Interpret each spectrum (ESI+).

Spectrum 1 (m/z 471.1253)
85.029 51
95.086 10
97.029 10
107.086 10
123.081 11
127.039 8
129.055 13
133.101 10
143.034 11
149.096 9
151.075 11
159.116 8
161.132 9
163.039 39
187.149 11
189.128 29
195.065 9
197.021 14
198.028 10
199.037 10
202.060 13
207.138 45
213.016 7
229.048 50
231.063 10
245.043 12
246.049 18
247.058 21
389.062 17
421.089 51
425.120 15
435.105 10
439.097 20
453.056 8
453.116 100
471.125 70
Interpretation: Ion C22H24NaO10+, likely [M+Na]+ of C22H24O10; structure open. A better scan would help confirm this. RT 215 s.
Peaks:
- m/z 85.029 C4H5O2+
- m/z 95.086 C7H11+
- m/z 97.029 C5H5O2+
- m/z 107.086 C8H11+
- m/z 123.081 C8H11O+
- m/z 127.039 C6H7O3+
- m/z 129.055 C6H9O3+
- m/z 133.101 C10H13+
- m/z 143.034 C6H7O4+
- m/z 149.096 C10H13O+
- m/z 151.075 C9H11O2+
- m/z 159.116 C12H15+
- m/z 161.132 C12H17+
- m/z 163.039 C9H7O3+
- m/z 187.149 C14H19+
- m/z 189.128 C13H17O+
- m/z 195.065 C10H11O4+
- m/z 197.021 C10H6NaO3+
- m/z 198.028 C10H7NaO3+•
- m/z 199.037 C10H8NaO3+
- m/z 202.060 C10H11NaO3+•
- m/z 207.138 C13H19O2+
- m/z 213.016 C10H6NaO4+
- m/z 229.048 C11H10NaO4+
- m/z 231.063 C11H12NaO4+
- m/z 245.043 C11H10NaO5+
- m/z 247.058 C11H12NaO5+
- m/z 425.120 C21H22NaO8+
- m/z 453.116 C22H22NaO9+
- m/z 471.125 C22H24NaO10+ (precursor)

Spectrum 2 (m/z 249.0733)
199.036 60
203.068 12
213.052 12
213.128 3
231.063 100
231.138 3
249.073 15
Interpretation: Tentatively Genipin, COC(=O)C1=COC(O)C2C(CO)=CCC12 (C11H14O5, [M+Na]+). RT 218 s.
Peaks:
- m/z 203.068 C10H12NaO3+
- m/z 231.063 C11H12NaO4+
- m/z 249.073 C11H14NaO5+ (precursor)
Structure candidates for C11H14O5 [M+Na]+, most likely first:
- Genipin, COC(=O)C1=COC(O)C2C(CO)=CCC12: 0.58
- COC(=O)C1=C2CCC(C)=C2C(O)OC1O: 0.07
- something else: 0.35

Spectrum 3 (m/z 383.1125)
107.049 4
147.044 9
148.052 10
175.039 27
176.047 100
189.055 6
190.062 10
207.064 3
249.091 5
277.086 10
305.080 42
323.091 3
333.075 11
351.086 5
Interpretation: Ion C21H19O7+, likely [M+H]+ of C21H18O7; structure open. RT 218 s.
Peaks:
- m/z 147.044 C9H7O2+
- m/z 175.039 C10H7O3+
- m/z 176.047 C10H8O3+•
- m/z 189.055 C11H9O3+
- m/z 249.091 C17H13O2+
- m/z 277.086 C18H13O3+
- m/z 305.080 C19H13O4+
- m/z 333.075 C20H13O5+

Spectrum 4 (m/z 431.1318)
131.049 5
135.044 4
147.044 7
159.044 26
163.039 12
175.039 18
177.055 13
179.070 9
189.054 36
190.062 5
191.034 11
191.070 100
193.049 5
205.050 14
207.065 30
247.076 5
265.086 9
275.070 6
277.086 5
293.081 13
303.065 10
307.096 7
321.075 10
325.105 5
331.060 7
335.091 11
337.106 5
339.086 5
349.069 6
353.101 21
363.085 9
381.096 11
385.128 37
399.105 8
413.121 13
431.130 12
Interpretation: Probably not a sample metabolite as such: calcium adduct ion, CaC16H27N2O9+. RT 219 s.

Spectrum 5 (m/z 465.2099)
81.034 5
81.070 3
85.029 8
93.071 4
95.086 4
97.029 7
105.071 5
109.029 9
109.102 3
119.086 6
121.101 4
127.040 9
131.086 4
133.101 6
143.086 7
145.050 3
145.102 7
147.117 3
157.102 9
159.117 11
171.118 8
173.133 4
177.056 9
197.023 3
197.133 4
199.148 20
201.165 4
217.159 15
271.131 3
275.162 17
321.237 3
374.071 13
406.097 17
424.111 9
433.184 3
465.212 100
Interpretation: Ion formula probably C22H34NaO9+. A better scan would help confirm this. RT 220 s.
Peaks:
- m/z 81.034 C5H5O+
- m/z 81.070 C6H9+
- m/z 85.029 C4H5O2+
- m/z 93.071 C7H9+
- m/z 95.086 C7H11+
- m/z 97.029 C5H5O2+
- m/z 105.071 C8H9+
- m/z 109.029 C6H5O2+
- m/z 109.102 C8H13+
- m/z 119.086 C9H11+
- m/z 121.101 C9H13+
- m/z 127.040 C6H7O3+
- m/z 131.086 C10H11+
- m/z 133.101 C10H13+
- m/z 143.086 C11H11+
- m/z 145.050 C6H9O4+
- m/z 145.102 C11H13+
- m/z 147.117 C11H15+
- m/z 157.102 C12H13+
- m/z 159.117 C12H15+
- m/z 171.118 C13H15+
- m/z 173.133 C13H17+
- m/z 177.056 C10H9O3+
- m/z 197.133 C15H17+
- m/z 199.148 C15H19+
- m/z 201.165 C15H21+
- m/z 217.159 C15H21O+
- m/z 271.131 C15H20NaO3+
- m/z 275.162 C15H24NaO3+
- m/z 433.184 C21H30NaO8+
- m/z 465.212 C22H34NaO9+ (precursor)

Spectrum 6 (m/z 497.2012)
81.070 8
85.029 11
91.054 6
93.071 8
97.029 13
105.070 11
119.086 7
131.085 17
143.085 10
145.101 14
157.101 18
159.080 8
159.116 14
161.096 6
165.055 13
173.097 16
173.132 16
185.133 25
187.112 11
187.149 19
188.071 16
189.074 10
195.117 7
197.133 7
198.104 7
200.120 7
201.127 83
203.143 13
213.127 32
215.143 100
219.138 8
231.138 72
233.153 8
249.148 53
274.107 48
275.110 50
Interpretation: Ion C24H33O11+, likely [M+H]+ of C24H32O11; structure open. RT 220 s.
Peaks:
- m/z 81.070 C6H9+
- m/z 85.029 C4H5O2+
- m/z 91.054 C7H7+
- m/z 93.071 C7H9+
- m/z 97.029 C5H5O2+
- m/z 105.070 C8H9+
- m/z 119.086 C9H11+
- m/z 131.085 C10H11+
- m/z 143.085 C11H11+
- m/z 145.101 C11H13+
- m/z 157.101 C12H13+
- m/z 159.080 C11H11O+
- m/z 159.116 C12H15+
- m/z 161.096 C11H13O+
- m/z 165.055 C9H9O3+
- m/z 173.097 C12H13O+
- m/z 173.132 C13H17+
- m/z 185.133 C14H17+
- m/z 187.112 C13H15O+
- m/z 187.149 C14H19+
- m/z 195.117 C15H15+
- m/z 197.133 C15H17+
- m/z 201.127 C14H17O+
- m/z 203.143 C14H19O+
- m/z 213.127 C15H17O+
- m/z 215.143 C15H19O+
- m/z 219.138 C14H19O2+
- m/z 231.138 C15H19O2+
- m/z 233.153 C15H21O2+
- m/z 249.148 C15H21O3+

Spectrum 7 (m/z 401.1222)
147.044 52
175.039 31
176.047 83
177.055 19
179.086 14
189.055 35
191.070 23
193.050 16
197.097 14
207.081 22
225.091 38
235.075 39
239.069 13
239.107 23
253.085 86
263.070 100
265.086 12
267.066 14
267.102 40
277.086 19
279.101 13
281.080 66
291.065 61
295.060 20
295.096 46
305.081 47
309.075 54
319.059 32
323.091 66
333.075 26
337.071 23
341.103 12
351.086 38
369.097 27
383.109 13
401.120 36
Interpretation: Probably not a sample metabolite as such: calcium adduct ion, CaC15H25N2O8+. RT 221 s.

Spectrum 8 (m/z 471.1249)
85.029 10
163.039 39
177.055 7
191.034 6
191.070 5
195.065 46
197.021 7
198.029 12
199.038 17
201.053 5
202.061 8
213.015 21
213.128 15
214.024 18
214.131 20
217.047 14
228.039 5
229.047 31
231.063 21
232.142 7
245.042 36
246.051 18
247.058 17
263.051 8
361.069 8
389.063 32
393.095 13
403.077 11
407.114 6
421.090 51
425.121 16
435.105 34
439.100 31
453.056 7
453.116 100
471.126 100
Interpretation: Ion formula probably C22H24NaO10+. RT 221 s.
Peaks:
- m/z 85.029 C4H5O2+
- m/z 163.039 C9H7O3+
- m/z 177.055 C10H9O3+
- m/z 191.034 C10H7O4+
- m/z 191.070 C11H11O3+
- m/z 195.065 C10H11O4+
- m/z 197.021 C10H6NaO3+
- m/z 198.029 C10H7NaO3+•
- m/z 199.038 C10H8NaO3+
- m/z 201.053 C10H10NaO3+
- m/z 213.128 C15H17O+
- m/z 214.024 C10H7NaO4+•
- m/z 217.047 C10H10NaO4+
- m/z 229.047 C11H10NaO4+
- m/z 231.063 C11H12NaO4+
- m/z 245.042 C11H10NaO5+
- m/z 246.051 C11H11NaO5+•
- m/z 247.058 C11H12NaO5+
- m/z 393.095 C20H18NaO7+
- m/z 425.121 C21H22NaO8+
- m/z 439.100 C21H20NaO9+
- m/z 453.116 C22H22NaO9+
- m/z 471.126 C22H24NaO10+ (precursor)

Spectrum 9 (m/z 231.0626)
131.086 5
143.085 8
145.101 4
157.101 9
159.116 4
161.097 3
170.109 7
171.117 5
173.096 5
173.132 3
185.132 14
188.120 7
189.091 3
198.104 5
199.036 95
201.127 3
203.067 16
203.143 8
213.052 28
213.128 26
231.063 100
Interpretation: Ion C11H12NaO4+, likely [M+Na]+ of C11H12O4; structure open. A better scan would help confirm this. RT 222 s.
Peaks:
- m/z 199.036 C10H8NaO3+
- m/z 203.067 C10H12NaO3+
- m/z 213.052 C11H10NaO3+
- m/z 231.063 C11H12NaO4+ (precursor)

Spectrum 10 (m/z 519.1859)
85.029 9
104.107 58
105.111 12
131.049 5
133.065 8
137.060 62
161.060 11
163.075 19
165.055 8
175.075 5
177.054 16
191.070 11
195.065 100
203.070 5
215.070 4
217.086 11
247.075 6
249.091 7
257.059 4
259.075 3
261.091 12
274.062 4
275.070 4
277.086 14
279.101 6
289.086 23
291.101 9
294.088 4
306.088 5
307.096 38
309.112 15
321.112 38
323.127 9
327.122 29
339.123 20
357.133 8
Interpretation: Ion formula probably C26H31O11+. RT 222 s.
Peaks:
- m/z 85.029 C4H5O2+
- m/z 131.049 C9H7O+
- m/z 133.065 C9H9O+
- m/z 137.060 C8H9O2+
- m/z 161.060 C10H9O2+
- m/z 163.075 C10H11O2+
- m/z 165.055 C9H9O3+
- m/z 175.075 C11H11O2+
- m/z 177.054 C10H9O3+
- m/z 191.070 C11H11O3+
- m/z 195.065 C10H11O4+
- m/z 203.070 C12H11O3+
- m/z 217.086 C13H13O3+
- m/z 247.075 C17H11O2+
- m/z 249.091 C17H13O2+
- m/z 261.091 C18H13O2+
- m/z 275.070 C18H11O3+
- m/z 277.086 C18H13O3+
- m/z 307.096 C19H15O4+
- m/z 309.112 C19H17O4+
- m/z 321.112 C20H17O4+
- m/z 323.127 C20H19O4+
- m/z 327.122 C19H19O5+
- m/z 339.123 C20H19O5+
- m/z 357.133 C20H21O6+

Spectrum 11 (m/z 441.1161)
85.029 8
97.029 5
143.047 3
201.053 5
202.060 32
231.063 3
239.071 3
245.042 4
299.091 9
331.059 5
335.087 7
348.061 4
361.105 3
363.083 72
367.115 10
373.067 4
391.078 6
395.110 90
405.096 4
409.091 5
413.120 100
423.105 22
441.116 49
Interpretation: Ion C21H22NaO9+, likely [M+Na]+ of C21H22O9; structure open. RT 223 s.
Peaks:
- m/z 85.029 C4H5O2+
- m/z 97.029 C5H5O2+
- m/z 201.053 C10H10NaO3+
- m/z 202.060 C10H11NaO3+•
- m/z 299.091 C17H15O5+
- m/z 363.083 C19H16NaO6+
- m/z 367.115 C19H20NaO6+
- m/z 395.110 C20H20NaO7+
- m/z 409.091 C20H18NaO8+
- m/z 413.120 C20H22NaO8+
- m/z 423.105 C21H20NaO8+
- m/z 441.116 C21H22NaO9+ (precursor)

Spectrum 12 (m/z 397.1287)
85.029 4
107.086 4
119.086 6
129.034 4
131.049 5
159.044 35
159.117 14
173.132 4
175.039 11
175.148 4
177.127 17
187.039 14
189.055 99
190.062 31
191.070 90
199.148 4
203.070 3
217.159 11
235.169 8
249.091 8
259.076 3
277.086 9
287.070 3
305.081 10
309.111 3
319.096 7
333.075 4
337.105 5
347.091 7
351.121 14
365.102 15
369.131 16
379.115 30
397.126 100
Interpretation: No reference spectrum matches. Tentative formulas, best first: C22H21O7+, score 0.75. Assuming C22H21O7+: fragment formulas: 365.102 C21H17O6+, 347.091 C21H15O5+, 333.075 C20H13O5+, 305.081 C19H13O4+, 277.086 C18H13O3+, 249.091 C17H13O2+, 191.070 C11H11O3+, 189.055 C11H9O3+, 187.039 C11H7O3+, 175.039 C10H7O3+, 159.117 C12H15+, 159.044 C10H7O2+, 131.049 C9H7O+, 129.034 C9H5O+, 119.086 C9H11+. Precursor loses CH4O to 365.102. RT 223 s.

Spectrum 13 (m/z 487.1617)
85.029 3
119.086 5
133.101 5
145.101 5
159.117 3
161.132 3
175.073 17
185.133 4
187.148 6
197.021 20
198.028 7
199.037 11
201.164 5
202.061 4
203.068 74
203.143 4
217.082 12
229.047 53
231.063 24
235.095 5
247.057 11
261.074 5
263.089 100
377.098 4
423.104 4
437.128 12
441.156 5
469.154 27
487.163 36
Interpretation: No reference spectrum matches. Tentative formulas, best first: C21H28N4NaO6S+, score 0.13. Low-mass fragments fit 145.101 C11H13+. RT 223 s.

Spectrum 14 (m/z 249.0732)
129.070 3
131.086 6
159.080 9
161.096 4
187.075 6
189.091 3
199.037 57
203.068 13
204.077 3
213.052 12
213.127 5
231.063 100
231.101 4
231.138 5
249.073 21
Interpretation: Tentatively Genipin, COC(=O)C1=COC(O)C2C(CO)=CCC12 (C11H14O5, [M+Na]+). Likely class: Prenol lipids. RT 224 s.
Peaks:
- m/z 131.086 C10H11+
- m/z 203.068 C10H12NaO3+
- m/z 231.063 C11H12NaO4+
- m/z 249.073 C11H14NaO5+ (precursor)
Structure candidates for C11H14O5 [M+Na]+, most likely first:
- Genipin, COC(=O)C1=COC(O)C2C(CO)=CCC12: 0.57
- COC(=O)C1=C2CCC(C)=C2C(O)OC1O: 0.07
- something else: 0.36

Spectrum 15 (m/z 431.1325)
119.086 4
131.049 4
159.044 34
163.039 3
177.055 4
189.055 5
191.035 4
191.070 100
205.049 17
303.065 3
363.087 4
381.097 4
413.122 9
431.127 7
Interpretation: Probably not a sample metabolite as such: calcium adduct ion, CaC16H27N2O9+. RT 224 s.

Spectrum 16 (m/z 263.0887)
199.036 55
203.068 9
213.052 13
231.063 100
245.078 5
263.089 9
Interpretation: Ion formula probably C12H16NaO5+. May be an in-source fragment. RT 226 s.
Peaks:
- m/z 203.068 C10H12NaO3+
- m/z 231.063 C11H12NaO4+
- m/z 245.078 C12H14NaO4+
- m/z 263.089 C12H16NaO5+ (precursor)

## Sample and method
Sample origin: Stachytarpheta cayennensis
Instrument: Q Exactive
Latitude and longitude as deposited: 21.63 N, 158.04 W
Method: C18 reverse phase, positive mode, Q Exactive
Extract: methanol-water (4:1)
Material: plant
Data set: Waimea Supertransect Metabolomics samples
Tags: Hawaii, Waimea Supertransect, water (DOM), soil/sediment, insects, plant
